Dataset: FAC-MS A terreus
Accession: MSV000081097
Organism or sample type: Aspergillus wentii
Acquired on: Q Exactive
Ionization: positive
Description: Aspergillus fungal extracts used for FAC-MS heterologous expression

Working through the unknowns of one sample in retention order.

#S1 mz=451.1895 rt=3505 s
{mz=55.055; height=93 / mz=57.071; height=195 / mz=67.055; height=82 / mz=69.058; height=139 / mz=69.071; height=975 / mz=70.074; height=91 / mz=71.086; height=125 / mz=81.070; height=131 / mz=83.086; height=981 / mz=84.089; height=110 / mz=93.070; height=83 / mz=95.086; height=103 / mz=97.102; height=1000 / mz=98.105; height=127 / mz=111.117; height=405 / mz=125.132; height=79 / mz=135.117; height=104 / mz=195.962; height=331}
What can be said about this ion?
Low-mass fragments fit 135.117 C10H15+, 125.132 C9H17+, 111.117 C8H15+, 97.102 C7H13+, 95.086 C7H11+, 93.070 C7H9+. No formula scored well. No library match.

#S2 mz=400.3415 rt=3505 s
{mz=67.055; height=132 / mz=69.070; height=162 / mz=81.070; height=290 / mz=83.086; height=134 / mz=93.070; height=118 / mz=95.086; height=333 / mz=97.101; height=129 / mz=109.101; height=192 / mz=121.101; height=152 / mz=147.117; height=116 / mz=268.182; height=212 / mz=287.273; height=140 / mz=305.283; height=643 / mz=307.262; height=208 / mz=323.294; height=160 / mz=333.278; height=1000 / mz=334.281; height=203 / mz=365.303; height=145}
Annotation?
Low-mass fragments fit 147.117 C11H15+, 121.101 C9H13+, 109.101 C8H13+, 97.101 C7H13+, 95.086 C7H11+, 93.070 C7H9+. No formula scored well. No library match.

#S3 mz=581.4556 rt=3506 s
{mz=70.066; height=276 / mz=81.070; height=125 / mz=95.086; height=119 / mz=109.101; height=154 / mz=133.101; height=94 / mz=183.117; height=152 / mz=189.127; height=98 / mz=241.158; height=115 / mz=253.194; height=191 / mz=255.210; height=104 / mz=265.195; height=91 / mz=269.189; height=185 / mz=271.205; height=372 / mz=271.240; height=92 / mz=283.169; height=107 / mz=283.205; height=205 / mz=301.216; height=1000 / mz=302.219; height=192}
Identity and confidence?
Low-mass fragments fit 133.101 C10H13+, 109.101 C8H13+, 95.086 C7H11+. No formula scored well. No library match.
